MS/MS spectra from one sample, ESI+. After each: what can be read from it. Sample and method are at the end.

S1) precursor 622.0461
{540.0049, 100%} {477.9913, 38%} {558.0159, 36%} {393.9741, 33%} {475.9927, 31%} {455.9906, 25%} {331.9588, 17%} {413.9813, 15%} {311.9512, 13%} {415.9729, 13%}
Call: Likely inorganic or metal-containing ion. This scan alone may not settle the call. Estimated probability 0.77. RT = 1.1 min

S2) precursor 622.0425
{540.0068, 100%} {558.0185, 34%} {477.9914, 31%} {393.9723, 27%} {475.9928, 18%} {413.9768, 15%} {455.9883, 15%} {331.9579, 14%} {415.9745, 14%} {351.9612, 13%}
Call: Likely inorganic or metal-containing ion. This scan alone may not settle the call. Estimated probability 0.78. RT = 1.7 min

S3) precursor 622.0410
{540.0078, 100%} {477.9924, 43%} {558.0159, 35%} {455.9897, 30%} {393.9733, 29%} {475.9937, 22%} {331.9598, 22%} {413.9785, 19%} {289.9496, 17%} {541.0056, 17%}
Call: Likely inorganic or metal-containing ion. Estimated probability 0.80. RT = 2.4 min

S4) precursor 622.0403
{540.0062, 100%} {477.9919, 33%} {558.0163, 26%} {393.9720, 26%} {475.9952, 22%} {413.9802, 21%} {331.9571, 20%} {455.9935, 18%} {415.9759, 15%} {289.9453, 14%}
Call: Likely inorganic or metal-containing ion. This scan alone may not settle the call. Estimated probability 0.78. RT = 3.0 min

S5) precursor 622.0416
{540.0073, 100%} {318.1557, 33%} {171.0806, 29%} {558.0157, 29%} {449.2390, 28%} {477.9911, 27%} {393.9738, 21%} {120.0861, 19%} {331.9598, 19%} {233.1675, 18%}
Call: Likely inorganic or metal-containing ion. This scan alone may not settle the call. Estimated probability 0.78. RT = 3.7 min

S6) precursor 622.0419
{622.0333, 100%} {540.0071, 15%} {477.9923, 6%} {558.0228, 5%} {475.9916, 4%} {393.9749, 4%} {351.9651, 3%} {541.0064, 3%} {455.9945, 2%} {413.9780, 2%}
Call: Likely inorganic or metal-containing ion. This scan alone may not settle the call. Estimated probability 0.77. RT = 4.2 min

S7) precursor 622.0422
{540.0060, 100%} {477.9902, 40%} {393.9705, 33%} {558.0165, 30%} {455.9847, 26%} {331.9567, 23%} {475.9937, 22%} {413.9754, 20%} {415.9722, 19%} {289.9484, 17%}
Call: Likely inorganic or metal-containing ion. This scan alone may not settle the call. Estimated probability 0.78. RT = 4.9 min

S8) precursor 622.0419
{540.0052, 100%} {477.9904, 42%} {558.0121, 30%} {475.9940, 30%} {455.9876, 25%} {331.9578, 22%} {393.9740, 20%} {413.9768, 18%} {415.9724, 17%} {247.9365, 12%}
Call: Likely inorganic or metal-containing ion. This scan alone may not settle the call. Estimated probability 0.78. RT = 5.5 min

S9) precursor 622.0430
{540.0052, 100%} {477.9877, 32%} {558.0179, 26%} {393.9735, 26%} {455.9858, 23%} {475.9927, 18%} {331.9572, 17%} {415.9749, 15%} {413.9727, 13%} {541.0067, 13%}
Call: Likely inorganic or metal-containing ion. This scan alone may not settle the call. Estimated probability 0.77. RT = 6.1 min

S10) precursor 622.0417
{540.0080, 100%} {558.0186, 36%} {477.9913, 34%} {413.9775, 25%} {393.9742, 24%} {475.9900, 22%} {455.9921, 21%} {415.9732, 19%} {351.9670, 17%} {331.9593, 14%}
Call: Likely inorganic or metal-containing ion. This scan alone may not settle the call. Estimated probability 0.78. RT = 6.7 min

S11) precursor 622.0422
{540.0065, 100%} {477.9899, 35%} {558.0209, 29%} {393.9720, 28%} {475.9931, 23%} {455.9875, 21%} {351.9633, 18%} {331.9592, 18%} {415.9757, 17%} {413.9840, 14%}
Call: Likely inorganic or metal-containing ion. This scan alone may not settle the call. Estimated probability 0.78. RT = 7.3 min

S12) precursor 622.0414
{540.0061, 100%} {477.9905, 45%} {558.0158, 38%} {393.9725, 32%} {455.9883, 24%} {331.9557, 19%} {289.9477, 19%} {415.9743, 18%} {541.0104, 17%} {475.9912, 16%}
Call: Likely inorganic or metal-containing ion. This scan alone may not settle the call. Estimated probability 0.78. RT = 7.9 min

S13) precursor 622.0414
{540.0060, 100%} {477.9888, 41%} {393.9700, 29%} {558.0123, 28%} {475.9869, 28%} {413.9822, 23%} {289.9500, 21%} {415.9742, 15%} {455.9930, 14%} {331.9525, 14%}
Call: Likely inorganic or metal-containing ion. This scan alone may not settle the call. Estimated probability 0.75. RT = 8.7 min

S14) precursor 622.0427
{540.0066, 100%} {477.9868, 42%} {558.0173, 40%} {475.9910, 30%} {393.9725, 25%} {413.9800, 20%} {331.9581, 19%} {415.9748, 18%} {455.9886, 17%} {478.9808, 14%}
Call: Likely inorganic or metal-containing ion. This scan alone may not settle the call. Estimated probability 0.78. RT = 9.2 min

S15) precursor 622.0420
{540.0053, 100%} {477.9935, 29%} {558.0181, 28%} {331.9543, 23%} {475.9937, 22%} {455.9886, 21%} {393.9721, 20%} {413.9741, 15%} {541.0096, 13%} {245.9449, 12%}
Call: Likely inorganic or metal-containing ion. This scan alone may not settle the call. Estimated probability 0.78. RT = 9.9 min

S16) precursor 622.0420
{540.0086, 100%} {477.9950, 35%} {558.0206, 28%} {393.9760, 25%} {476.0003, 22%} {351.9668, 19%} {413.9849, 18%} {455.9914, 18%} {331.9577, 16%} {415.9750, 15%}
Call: Likely inorganic or metal-containing ion. This scan alone may not settle the call. Estimated probability 0.78. RT = 10.5 min

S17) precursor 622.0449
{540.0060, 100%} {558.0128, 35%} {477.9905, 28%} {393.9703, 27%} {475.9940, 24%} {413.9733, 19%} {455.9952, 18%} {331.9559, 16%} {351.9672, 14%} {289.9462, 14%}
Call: Likely inorganic or metal-containing ion. This scan alone may not settle the call. Estimated probability 0.78. RT = 11.1 min

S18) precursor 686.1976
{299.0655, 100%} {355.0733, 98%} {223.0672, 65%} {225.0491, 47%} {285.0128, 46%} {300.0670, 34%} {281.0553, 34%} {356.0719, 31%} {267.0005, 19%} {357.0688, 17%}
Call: Likely siloxane background ion. Estimated probability 0.95. RT = 11.4 min

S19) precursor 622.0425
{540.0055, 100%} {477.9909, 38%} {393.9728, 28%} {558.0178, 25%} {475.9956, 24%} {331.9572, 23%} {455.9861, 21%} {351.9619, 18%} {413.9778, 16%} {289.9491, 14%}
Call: Likely inorganic or metal-containing ion. This scan alone may not settle the call. Estimated probability 0.77. RT = 13.4 min

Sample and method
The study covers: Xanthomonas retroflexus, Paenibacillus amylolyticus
MS platform: microTOF LC
Preparation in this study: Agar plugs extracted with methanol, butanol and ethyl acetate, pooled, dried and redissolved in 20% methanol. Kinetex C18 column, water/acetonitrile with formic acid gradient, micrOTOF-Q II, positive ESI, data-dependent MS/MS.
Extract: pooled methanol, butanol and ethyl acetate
Time: 48 h
Medium: 50% tryptic soy agar
Study: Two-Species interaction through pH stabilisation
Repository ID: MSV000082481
